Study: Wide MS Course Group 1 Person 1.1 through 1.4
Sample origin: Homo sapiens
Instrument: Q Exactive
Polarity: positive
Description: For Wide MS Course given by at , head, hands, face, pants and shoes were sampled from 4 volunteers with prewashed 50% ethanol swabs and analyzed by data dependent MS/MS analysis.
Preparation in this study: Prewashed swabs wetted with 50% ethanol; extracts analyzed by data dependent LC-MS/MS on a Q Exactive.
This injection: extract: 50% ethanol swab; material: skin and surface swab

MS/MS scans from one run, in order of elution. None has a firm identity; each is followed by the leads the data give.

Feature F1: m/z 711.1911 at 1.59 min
strong (>30%): 127.0407 139.0408 291.0868 [C15H15O6+] 247.0600 [C13H11O5+] 163.0389 [C9H7O3+] 123.0458 409.0922 [C22H17O8+] 287.0599 [C8H15O11+]
medium (5-30%): 271.0648 [C8H15O10+] 289.0712 [C15H13O6+] 301.0761 [C9H17O11+] 275.0603 [C7H15O11+] 135.0460 427.1101 [C15H23O14+] 151.0408 259.0641 257.0483 283.0618 165.0557 299.0581 428.1132 140.0439
Which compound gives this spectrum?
Ion C35H35O16+, likely [M+H]+ of C35H34O16; structure open. Likely class: Flavonoids. Confidence 0.96.
Possible structures for C35H34O16 [M+H]+ (probability): Oc1cc(O)c2c(c1)OC(c1ccc(O)c(O)c1)C(OC1OCC(O)C(O)C1O)C2c1c(O)cc(O)c2c1OC(c1ccc(O)c(O)c1)C(O)C2 (in silico) (16%) | Oc1cc(O)c2c(c1)OC(c1ccc(O)c(O)c1)C(O)C2c1c(OC2OCC(O)C(O)C2O)cc(O)c2c1OC(c1ccc(O)c(O)c1)C(O)C2 (6%) | something else (78%)

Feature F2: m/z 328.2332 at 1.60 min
strong (>30%): 89.0602 [C4H9O2+] 283.1749 [C12H27O7+] 133.0860
medium (5-30%): 177.1121 [C8H17O4+] 284.1783 134.0893 328.2333 [C14H34NO7+ (precursor)] 90.0634
weak (<5%): 195.1226 [C8H19O5+] 239.1486 [C10H23O6+] 178.1153 285.1797 221.1377
Which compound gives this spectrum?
Tentatively CCOCCOCCOCCOCCOCCOCCO (C14H30O7, [M+NH4]+). Likely class: Organooxygen compounds. Confidence 0.62.
Possible structures for C14H30O7 [M+NH4]+ (probability): CCOCCOCCOCCOCCOCCOCCO (62%) | something else (38%)

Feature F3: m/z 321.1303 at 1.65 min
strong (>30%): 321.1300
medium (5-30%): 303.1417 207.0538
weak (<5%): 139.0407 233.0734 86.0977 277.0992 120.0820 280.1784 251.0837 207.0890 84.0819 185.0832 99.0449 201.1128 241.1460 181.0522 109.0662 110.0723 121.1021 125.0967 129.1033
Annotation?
Small ions: 125.0967 C8H13O+, 99.0449 C5H7O2+. No confident formula. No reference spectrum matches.

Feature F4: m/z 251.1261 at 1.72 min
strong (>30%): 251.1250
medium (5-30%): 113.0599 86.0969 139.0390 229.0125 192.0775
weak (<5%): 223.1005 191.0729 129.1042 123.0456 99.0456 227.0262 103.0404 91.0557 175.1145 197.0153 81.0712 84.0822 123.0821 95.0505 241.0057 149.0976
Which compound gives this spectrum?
Small ions: 139.0390 C7H7O3+, 113.0599 C6H9O2+, 86.0969 C5H12N+. Commonly read as 86.0969 (leucine or isoleucine immonium), though other structures fit. No confident formula. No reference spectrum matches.

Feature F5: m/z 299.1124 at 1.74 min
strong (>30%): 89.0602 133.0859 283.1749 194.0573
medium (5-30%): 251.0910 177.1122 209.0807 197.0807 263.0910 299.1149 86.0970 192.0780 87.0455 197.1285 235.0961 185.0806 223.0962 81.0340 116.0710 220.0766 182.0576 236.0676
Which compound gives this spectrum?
Neutral losses: 2 H2O to 263.0910. Small ions: 116.0710 C5H10NO2+, 89.0602 C4H9O2+, 86.0970 C5H12N+, 81.0340 C5H5O+. Commonly read as 89.0602 (polyethylene glycol unit), though other structures fit. No confident formula. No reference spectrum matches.

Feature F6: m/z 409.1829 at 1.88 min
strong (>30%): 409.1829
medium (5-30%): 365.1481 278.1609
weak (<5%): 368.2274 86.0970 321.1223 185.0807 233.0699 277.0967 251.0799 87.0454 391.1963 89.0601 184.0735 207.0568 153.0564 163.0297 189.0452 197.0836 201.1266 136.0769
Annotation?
Small ions: 89.0601 C4H9O2+, 86.0970 C5H12N+. No confident formula. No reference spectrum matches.

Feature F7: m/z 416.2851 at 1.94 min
strong (>30%): 89.0602 [C4H9O2+] 133.0860 371.2272 [C16H35O9+] 177.1121 [C8H17O4+]
medium (5-30%): 416.2850 [C18H42NO9+ (precursor)] 372.2306 221.1383 [C10H21O5+] 134.0893 283.1747 [C12H27O7+]
weak (<5%): 327.2007 [C14H31O8+] 90.0635 87.0446 178.1153 131.0703
Which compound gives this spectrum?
Ion C18H42NO9+, likely [M+NH4]+ of C18H38O9; structure open. Likely class: Organooxygen compounds. Confidence 0.84.
Possible structures for C18H38O9 [M+NH4]+ (probability): 3,6,9,12,15,18,21,24-octaoxahexacosan-1-ol, CCOCCOCCOCCOCCOCCOCCOCCOCCO (41%) | something else (59%)

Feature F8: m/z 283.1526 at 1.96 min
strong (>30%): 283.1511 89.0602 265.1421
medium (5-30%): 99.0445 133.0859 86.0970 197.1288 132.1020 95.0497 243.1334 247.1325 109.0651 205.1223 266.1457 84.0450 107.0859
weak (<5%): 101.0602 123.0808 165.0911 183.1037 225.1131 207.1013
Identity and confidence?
Neutral losses: H2O to 265.1421, 2 H2O to 247.1325. Small ions: 132.1020 C6H14NO2+, 123.0808 C8H11O+, 109.0651 C7H9O+, 107.0859 C8H11+, 101.0602 C5H9O2+, 99.0445 C5H7O2+, 95.0497 C6H7O+, 89.0602 C4H9O2+, 86.0970 C5H12N+, 84.0450 C4H6NO+. Commonly read as 89.0602 (polyethylene glycol unit), 86.0970 (leucine or isoleucine immonium), 84.0450 (glutamate or glutamine fragment), though other structures fit. No confident formula. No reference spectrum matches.

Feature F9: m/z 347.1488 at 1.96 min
strong (>30%): 211.0752 [C14H11O2+]
medium (5-30%): 253.0857 [C16H13O3+] 212.0785 275.1064 [C19H15O2+] 225.0908 [C15H13O2+] 251.1064 [C17H15O2+] 311.1273 [C19H19O4+] 257.0957 [C19H13O+] 185.0807 [C9H13O4+] 293.1169 [C19H17O3+]
weak (<5%): 269.1165 [C17H17O3+] 276.1094 254.0890 187.1077 233.0959 235.0752 265.1221 249.0911 183.0801 226.0943 153.0543 199.0752
Which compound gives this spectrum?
[M+H]+ of C19H22O6; a weak lead is Oc1ccc2cc1-c1cc(ccc1O)CC(O)C(O)CC(O)C(O)C2 or something close to it. Confidence 0.51.
Possible structures for C19H22O6 [M+H]+ (probability): Oc1ccc2cc1-c1cc(ccc1O)CC(O)C(O)CC(O)C(O)C2 (35%) | Oc1ccc2cc1-c1cc(ccc1O)CC(O)C(O)C(O)CC(O)C2 (11%) | something else (54%)

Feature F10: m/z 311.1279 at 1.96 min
strong (>30%): 211.0752 [C14H11O2+]
medium (5-30%): 253.0858 [C16H13O3+] 212.0786 89.0602 225.0910 [C15H13O2+] 275.1064 [C19H15O2+] 151.0390 [C8H7O3+] 251.1089 133.0860 113.0601 [C6H9O2+] 103.0394 [C4H7O3+] 269.1174 [C17H17O3+]
weak (<5%): 293.1214 254.0897 249.0910 [C17H13O2+] 181.0517 237.0910 [C16H13O2+] 201.0435 99.0444 257.0999 183.0828 235.0751
Best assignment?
Ion formula probably C19H19O4+. This spectrum alone may not be enough to confirm it. Confidence 0.70.

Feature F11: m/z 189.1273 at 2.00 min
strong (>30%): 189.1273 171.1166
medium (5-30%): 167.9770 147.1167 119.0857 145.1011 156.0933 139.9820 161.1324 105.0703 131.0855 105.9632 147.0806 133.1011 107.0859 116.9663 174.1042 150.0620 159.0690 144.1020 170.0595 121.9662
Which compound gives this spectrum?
Neutral losses: H2O to 171.1166, CO to 161.1324, C2H2O to 147.1167, C3H6 to 147.0806. Small ions: 171.1166 C13H15+, 161.1324 C12H17+, 147.1167 C11H15+, 145.1011 C11H13+, 131.0855 C10H11+, 119.0857 C9H11+, 107.0859 C8H11+, 105.0703 C8H9+. No confident formula. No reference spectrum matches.

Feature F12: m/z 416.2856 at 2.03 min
strong (>30%): 89.0603 [C4H9O2+] 133.0860 371.2274 [C16H35O9+]
medium (5-30%): 177.1121 [C8H17O4+] 372.2310 416.2852 [C18H42NO9+ (precursor)] 134.0894 90.0635
weak (<5%): 87.0446 [C4H7O2+] 221.1383 [C10H21O5+] 283.1747 327.2009 178.1156
Best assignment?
Ion C18H42NO9+, likely [M+NH4]+ of C18H38O9; structure open. Likely class: Organooxygen compounds. Confidence 0.84.
Possible structures for C18H38O9 [M+NH4]+ (probability): 3,6,9,12,15,18,21,24-octaoxahexacosan-1-ol, CCOCCOCCOCCOCCOCCOCCOCCOCCO (41%) | something else (59%)

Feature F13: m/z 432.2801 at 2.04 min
strong (>30%): 89.0602 [C4H9O2+ (piece *CCOCCO)] 133.0860
medium (5-30%): 177.1120 [C8H17O4+ (piece *CCOCCOCCOCCO)] 415.2534 [C18H39O10+] 134.0893 87.0446 [C4H7O2+] 90.0634
weak (<5%): 416.2567 371.2271 221.1381 178.1153 327.2010 131.0703
Annotation?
Likely Nonaethylene glycol, OCCOCCOCCOCCOCCOCCOCCOCCOCCO (C18H38O10, [M+NH4]+). Likely class: Organooxygen compounds. Confidence 0.88.
Possible structures for C18H38O10 [M+NH4]+ (probability): Nonaethylene glycol, OCCOCCOCCOCCOCCOCCOCCOCCOCCO (88%) | something else (12%)

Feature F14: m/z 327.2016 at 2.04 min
strong (>30%): 89.0602 [C4H9O2+ (piece *CCOCCO)] 133.0860 136.0757 283.1749 [C12H27O7+]
medium (5-30%): 177.1121 [C8H17O4+ (piece *CCOCCOCCOCCO)] 169.1334 197.1285 311.1694 [C13H27O8+]
weak (<5%): 120.0811 118.0864 90.0635 134.0893 87.0447 327.2019 [C14H31O8+ (precursor)] 119.0495 239.1493 166.0855 195.1231 99.0442 86.0969 183.1139 205.1069
Best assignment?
Likely heptaethylene glycol, OCCOCCOCCOCCOCCOCCOCCO (C14H30O8, [M+H]+). Confidence 0.84.
Possible structures for C14H30O8 [M+H]+ (probability): heptaethylene glycol, OCCOCCOCCOCCOCCOCCOCCO (84%) | something else (16%)

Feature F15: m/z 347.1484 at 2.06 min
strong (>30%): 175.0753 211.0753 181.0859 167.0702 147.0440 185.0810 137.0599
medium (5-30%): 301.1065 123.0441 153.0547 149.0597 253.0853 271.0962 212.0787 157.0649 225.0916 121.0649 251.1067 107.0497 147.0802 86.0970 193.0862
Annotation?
Neutral losses: C2H6O to 301.1065. Small ions: 153.0547 C8H9O3+, 123.0441 C7H7O2+, 121.0649 C8H9O+, 107.0497 C7H7O+, 86.0970 C5H12N+. Commonly read as 86.0970 (leucine or isoleucine immonium), though other structures fit. No confident formula. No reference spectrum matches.
